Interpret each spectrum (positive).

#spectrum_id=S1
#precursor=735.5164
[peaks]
95.0862 = 7 [C7H11+], 97.1004 = 6, 111.1194 = 5, 123.1151 = 4, 125.1348 = 3, 137.1316 = 5, 146.0931 = 9, 149.1330 = 6 [C11H17+], 157.1020 = 7 [C12H13+], 163.1485 = 4 [C12H19+],
166.0930 = 4, 184.0783 = 4, 239.2379 = 8 [C16H31O+], 251.2359 = 7, 273.1869 = 4, 313.2726 = 7, 325.2709 = 8, 437.1829 = 4, 447.2960 = 4, 467.3096 = 3,
549.4859 = 4, 563.5048 = 100 [C36H67O4+], 564.5087 = 32, 565.5073 = 9, 591.5306 = 11, 592.5440 = 5, 733.5462 = 3
//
Ion formula probably C39H76O10P+. tR 7.1 min.

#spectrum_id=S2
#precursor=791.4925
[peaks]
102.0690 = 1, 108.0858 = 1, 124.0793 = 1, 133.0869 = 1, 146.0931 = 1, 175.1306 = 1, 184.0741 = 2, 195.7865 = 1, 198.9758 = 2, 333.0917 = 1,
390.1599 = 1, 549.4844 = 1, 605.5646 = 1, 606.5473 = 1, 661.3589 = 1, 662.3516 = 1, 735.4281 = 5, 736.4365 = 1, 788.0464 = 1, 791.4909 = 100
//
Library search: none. Formula: undetermined. Mass differences fit C4H8 to 735.4281. Small ions: 133.0869 C6H13O3+. tR 7.2 min.

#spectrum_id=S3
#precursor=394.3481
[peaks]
134.0965 = 13 [C9H12N+], 322.2541 = 10 [C23H32N+ (loss of C5H12)], 323.2600 = 5 [C23H33N+•], 376.2585 = 4, 394.3468 = 100 [C28H44N+ precursor]
//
[M+H]+ of C28H43N; best candidate, uncertain: DODPA, CC(C)(C)CC(C)(C)c1ccc(Nc2ccc(C(C)(C)CC(C)(C)C)cc2)cc1. tR 7.4 min.
Candidates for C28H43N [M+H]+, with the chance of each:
DODPA, CC(C)(C)CC(C)(C)c1ccc(Nc2ccc(C(C)(C)CC(C)(C)C)cc2)cc1 0.69
something else 0.31

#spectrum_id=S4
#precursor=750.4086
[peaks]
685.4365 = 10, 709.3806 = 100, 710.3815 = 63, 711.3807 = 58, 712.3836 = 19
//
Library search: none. Formula: undetermined. tR 8.7 min.

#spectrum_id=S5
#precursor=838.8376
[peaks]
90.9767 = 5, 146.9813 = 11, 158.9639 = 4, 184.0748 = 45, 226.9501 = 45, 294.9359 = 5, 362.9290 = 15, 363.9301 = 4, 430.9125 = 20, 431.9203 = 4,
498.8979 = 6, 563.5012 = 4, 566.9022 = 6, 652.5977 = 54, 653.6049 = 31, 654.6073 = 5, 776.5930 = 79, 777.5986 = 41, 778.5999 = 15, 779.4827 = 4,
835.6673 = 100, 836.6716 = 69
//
Probably not a sample metabolite as such: salt cluster ion, C12H8O20F6Na11+. This scan alone may not settle the call. tR 9.3 min.

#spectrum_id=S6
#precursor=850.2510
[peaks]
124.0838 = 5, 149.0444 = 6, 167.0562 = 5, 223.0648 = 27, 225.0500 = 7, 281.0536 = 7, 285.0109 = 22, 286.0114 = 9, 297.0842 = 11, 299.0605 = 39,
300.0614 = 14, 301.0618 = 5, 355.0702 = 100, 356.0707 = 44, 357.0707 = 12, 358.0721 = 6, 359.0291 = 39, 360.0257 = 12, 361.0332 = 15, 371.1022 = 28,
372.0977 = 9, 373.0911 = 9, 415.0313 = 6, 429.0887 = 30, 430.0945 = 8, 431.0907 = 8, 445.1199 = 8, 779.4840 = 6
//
Reads as siloxane background ion. tR 7.8 min.

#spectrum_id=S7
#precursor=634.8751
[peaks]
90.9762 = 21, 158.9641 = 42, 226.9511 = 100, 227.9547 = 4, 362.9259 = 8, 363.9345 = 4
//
Reads as inorganic or metal-containing ion. tR 9.3 min.

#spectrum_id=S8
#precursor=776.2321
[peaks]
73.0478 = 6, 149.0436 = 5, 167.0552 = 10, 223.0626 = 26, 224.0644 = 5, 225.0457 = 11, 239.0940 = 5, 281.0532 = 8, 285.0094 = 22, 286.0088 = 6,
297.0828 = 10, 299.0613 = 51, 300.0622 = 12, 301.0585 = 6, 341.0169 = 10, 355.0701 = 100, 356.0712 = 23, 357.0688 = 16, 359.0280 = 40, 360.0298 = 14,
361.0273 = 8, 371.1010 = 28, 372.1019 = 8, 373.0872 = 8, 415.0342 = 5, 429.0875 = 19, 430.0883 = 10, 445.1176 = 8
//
Reads as siloxane background ion. tR 7.4 min.

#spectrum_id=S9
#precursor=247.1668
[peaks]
83.0609 = 7 [C4H7N2+], 107.0608 = 10 [C6H7N2+], 124.0869 = 100 [C6H10N3+], 125.0902 = 4, 148.0876 = 23 [C8H10N3+ (loss of C4H9N3)], 165.1141 = 6 [C8H13N4+ (loss of C4H6N2)]
//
Ion formula probably C12H19N6+. tR 9.2 min.

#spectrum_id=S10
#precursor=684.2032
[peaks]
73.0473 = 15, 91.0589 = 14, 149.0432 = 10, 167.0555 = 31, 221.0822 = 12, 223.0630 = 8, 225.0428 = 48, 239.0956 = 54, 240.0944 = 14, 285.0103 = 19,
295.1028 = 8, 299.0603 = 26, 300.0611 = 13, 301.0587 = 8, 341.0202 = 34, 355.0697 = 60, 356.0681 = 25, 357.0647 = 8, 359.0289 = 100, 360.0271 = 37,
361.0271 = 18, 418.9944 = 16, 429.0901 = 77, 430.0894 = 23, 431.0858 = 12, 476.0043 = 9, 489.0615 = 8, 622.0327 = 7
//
Reads as siloxane background ion. tR 7.4 min.

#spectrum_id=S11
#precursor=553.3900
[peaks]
263.1980 = 7 [C15H28NaO2+], 313.1810 = 100 [C15H30NaO3S+], 314.1838 = 17, 315.1796 = 6, 553.3897 = 45 [C30H58NaO5S+ precursor]
//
Ion C30H58NaO5S+, likely [M+Na]+ of C30H58O5S; structure open. tR 7.5 min.
Candidates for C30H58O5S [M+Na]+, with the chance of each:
Didodecyl 3,3'-sulphinylbispropionate, CCCCCCCCCCCCOC(=O)CC[S+]([O-])CCC(=O)OCCCCCCCCCCCC 0.37
something else 0.63

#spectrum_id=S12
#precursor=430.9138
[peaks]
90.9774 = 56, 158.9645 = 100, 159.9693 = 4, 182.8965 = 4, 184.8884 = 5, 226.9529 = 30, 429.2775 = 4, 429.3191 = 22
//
Probably not a sample metabolite as such: salt cluster ion, C6H6O12Na7+. tR 9.2 min.

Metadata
Source: Escherichia coli
Mass spectrometer: impact HD
Strain: BL21
Genotype: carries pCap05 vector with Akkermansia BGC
Extract: methanol-water (4:1)
Dataset: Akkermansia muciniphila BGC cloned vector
